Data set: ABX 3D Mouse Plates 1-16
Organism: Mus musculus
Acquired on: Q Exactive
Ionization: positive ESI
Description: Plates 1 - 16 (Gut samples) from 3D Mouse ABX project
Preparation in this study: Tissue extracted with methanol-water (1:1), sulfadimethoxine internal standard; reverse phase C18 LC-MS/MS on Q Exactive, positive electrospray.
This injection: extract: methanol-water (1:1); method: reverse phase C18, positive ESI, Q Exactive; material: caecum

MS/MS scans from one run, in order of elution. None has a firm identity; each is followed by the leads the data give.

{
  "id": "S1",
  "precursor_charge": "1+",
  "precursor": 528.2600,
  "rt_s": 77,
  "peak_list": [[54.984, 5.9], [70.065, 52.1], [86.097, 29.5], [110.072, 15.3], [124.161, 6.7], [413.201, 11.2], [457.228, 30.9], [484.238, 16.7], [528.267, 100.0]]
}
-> Low-mass fragments fit 86.097 C5H12N+, 70.065 C4H8N+. Possible markers: 86.097 (leucine or isoleucine immonium), 70.065 (proline immonium). No confident formula. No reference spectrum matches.

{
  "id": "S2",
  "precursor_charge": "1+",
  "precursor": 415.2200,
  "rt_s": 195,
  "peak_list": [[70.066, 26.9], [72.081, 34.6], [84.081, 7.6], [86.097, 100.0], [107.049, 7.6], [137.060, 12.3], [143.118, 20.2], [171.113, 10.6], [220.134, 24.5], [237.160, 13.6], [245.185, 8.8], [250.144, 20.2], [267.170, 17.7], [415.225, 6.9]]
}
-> Ion C23H31N2O5+, likely [M+H]+ of C23H30N2O5; structure open. Confidence 0.90.
Structure candidates for C23H30N2O5 [M+H]+, most likely first: COc1cc(CCC(=O)NCCCCNC(=O)CCc2ccc(O)cc2)ccc1O (in silico) (21%) | other (79%)
Annotated peaks: m/z 415.225 precursor | m/z 267.170 C14H23N2O3+ | m/z 250.144 C14H20NO3+ | m/z 245.185 C12H25N2O3+ | m/z 237.160 C13H21N2O2+ | m/z 220.134 C13H18NO2+ | m/z 171.113 C8H15N2O2+ | m/z 143.118 C7H15N2O+ | m/z 137.060 C8H9O2+ | m/z 107.049 C7H7O+ | m/z 86.097 C5H12N+ | m/z 84.081 C5H10N+ | m/z 72.081 C4H10N+ | m/z 70.066 C4H8N+

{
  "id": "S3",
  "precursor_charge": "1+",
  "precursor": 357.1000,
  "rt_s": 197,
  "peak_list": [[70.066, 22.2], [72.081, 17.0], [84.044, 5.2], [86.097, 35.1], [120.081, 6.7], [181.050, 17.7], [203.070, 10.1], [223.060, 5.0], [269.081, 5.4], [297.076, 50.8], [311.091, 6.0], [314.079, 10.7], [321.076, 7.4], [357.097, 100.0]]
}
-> Low-mass fragments fit 120.081 C8H10N+, 86.097 C5H12N+, 84.044 C4H6NO+, 72.081 C4H10N+, 70.066 C4H8N+. Possible markers: 86.097 (leucine or isoleucine immonium), 70.066 (proline immonium). No confident formula. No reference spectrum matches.

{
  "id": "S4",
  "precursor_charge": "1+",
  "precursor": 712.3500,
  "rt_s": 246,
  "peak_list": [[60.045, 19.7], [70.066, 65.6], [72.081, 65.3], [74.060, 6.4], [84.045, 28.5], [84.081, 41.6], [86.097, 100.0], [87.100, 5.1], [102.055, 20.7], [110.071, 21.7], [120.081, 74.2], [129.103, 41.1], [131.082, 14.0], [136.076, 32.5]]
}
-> Low-mass fragments fit 136.076 C8H10NO+, 131.082 C5H11N2O2+, 120.081 C8H10N+, 110.071 C5H8N3+, 102.055 C4H8NO2+, 86.097 C5H12N+, 84.081 C5H10N+, 84.045 C4H6NO+, 74.060 C3H8NO+, 72.081 C4H10N+, 70.066 C4H8N+, 60.045 C2H6NO+. Possible markers: 136.076 (tyrosine immonium), 120.081 (phenylalanine immonium), 110.071 (histidine immonium). No confident formula. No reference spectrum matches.

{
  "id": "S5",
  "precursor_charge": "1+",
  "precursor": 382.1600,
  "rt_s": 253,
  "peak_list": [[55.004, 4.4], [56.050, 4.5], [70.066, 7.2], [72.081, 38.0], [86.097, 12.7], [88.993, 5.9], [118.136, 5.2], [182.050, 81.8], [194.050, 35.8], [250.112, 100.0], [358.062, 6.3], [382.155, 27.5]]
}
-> Low-mass fragments fit 86.097 C5H12N+, 72.081 C4H10N+, 70.066 C4H8N+. Tentative formulas, best first: C20H29ClNO2S+, score 0.23. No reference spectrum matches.

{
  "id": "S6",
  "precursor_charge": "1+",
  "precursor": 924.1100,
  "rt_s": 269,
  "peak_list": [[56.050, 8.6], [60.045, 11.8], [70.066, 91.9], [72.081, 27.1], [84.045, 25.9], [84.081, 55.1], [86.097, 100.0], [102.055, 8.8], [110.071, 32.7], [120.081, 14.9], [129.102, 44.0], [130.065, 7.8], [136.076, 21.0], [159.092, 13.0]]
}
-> Low-mass fragments fit 159.092 C10H11N2+, 136.076 C8H10NO+, 130.065 C9H8N+, 120.081 C8H10N+, 110.071 C5H8N3+, 102.055 C4H8NO2+, 86.097 C5H12N+, 84.081 C5H10N+, 84.045 C4H6NO+, 72.081 C4H10N+, 70.066 C4H8N+, 60.045 C2H6NO+, 56.050 C3H6N+. Possible markers: 136.076 (tyrosine immonium), 110.071 (histidine immonium), 86.097 (leucine or isoleucine immonium). No confident formula. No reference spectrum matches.

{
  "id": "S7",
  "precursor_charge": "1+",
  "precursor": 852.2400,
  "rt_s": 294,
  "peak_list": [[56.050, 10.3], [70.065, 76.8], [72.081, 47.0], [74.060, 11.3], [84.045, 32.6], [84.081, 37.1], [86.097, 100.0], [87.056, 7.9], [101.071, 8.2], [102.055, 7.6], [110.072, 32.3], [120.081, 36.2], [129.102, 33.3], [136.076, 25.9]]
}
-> Low-mass fragments fit 136.076 C8H10NO+, 120.081 C8H10N+, 102.055 C4H8NO2+, 101.071 C4H9N2O+, 87.056 C3H7N2O+, 86.097 C5H12N+, 84.081 C5H10N+, 84.045 C4H6NO+, 74.060 C3H8NO+, 72.081 C4H10N+, 70.065 C4H8N+, 56.050 C3H6N+. Possible markers: 136.076 (tyrosine immonium), 120.081 (phenylalanine immonium), 86.097 (leucine or isoleucine immonium). No confident formula. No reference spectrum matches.

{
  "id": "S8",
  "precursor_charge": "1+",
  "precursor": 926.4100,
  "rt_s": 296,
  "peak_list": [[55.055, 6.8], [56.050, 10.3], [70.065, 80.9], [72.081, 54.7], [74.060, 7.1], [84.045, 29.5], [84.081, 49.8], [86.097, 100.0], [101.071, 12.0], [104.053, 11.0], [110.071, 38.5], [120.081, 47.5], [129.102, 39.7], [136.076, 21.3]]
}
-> Low-mass fragments fit 136.076 C8H10NO+, 120.081 C8H10N+, 110.071 C5H8N3+, 101.071 C4H9N2O+, 86.097 C5H12N+, 84.081 C5H10N+, 84.045 C4H6NO+, 74.060 C3H8NO+, 72.081 C4H10N+, 70.065 C4H8N+, 56.050 C3H6N+, 55.055 C4H7+. Possible markers: 136.076 (tyrosine immonium), 120.081 (phenylalanine immonium), 110.071 (histidine immonium). No confident formula. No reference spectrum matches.

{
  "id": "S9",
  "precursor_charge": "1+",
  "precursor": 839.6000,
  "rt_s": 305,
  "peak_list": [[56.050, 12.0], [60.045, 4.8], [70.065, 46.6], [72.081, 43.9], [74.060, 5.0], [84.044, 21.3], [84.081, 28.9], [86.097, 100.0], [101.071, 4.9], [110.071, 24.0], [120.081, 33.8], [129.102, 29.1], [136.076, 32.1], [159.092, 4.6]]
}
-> Low-mass fragments fit 120.081 C8H10N+, 110.071 C5H8N3+, 86.097 C5H12N+, 84.081 C5H10N+, 84.044 C4H6NO+, 74.060 C3H8NO+, 72.081 C4H10N+, 70.065 C4H8N+, 56.050 C3H6N+. Possible markers: 120.081 (phenylalanine immonium), 110.071 (histidine immonium), 86.097 (leucine or isoleucine immonium). No confident formula. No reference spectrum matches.

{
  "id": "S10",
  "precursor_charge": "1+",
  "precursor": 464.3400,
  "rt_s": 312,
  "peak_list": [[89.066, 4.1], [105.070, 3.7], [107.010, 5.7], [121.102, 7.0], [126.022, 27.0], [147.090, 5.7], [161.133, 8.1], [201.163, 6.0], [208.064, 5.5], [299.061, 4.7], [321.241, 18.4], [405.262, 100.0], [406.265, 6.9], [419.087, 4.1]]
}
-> Low-mass fragments fit 161.133 C12H17+, 121.102 C9H13+. No confident formula. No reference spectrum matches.

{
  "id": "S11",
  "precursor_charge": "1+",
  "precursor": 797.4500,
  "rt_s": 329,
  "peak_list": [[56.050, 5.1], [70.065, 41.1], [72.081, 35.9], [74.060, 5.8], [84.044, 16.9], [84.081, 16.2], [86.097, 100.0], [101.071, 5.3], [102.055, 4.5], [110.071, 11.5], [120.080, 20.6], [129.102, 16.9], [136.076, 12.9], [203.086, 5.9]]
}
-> Low-mass fragments fit 136.076 C8H10NO+, 120.080 C8H10N+, 110.071 C5H8N3+, 101.071 C4H9N2O+, 86.097 C5H12N+, 84.081 C5H10N+, 84.044 C4H6NO+, 74.060 C3H8NO+, 72.081 C4H10N+, 70.065 C4H8N+, 56.050 C3H6N+. Possible markers: 120.080 (phenylalanine immonium), 86.097 (leucine or isoleucine immonium), 84.081 (lysine or pipecolate immonium). No confident formula. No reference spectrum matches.

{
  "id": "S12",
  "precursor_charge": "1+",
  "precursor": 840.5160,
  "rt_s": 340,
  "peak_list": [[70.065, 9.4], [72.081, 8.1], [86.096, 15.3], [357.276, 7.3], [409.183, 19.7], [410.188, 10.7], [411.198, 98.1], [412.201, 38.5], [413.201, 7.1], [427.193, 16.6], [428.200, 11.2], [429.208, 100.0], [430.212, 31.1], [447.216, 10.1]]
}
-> Low-mass fragments fit 86.096 C5H12N+, 72.081 C4H10N+, 70.065 C4H8N+. Possible markers: 86.096 (leucine or isoleucine immonium). No confident formula. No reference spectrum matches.

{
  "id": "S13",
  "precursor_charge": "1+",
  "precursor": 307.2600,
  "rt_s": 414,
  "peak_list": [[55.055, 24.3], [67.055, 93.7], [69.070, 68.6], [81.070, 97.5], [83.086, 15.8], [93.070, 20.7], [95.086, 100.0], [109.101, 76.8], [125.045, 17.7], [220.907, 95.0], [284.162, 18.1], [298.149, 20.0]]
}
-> Low-mass fragments fit 95.086 C7H11+, 93.070 C7H9+, 83.086 C6H11+, 81.070 C6H9+, 69.070 C5H9+, 67.055 C5H7+, 55.055 C4H7+. No confident formula. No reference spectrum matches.
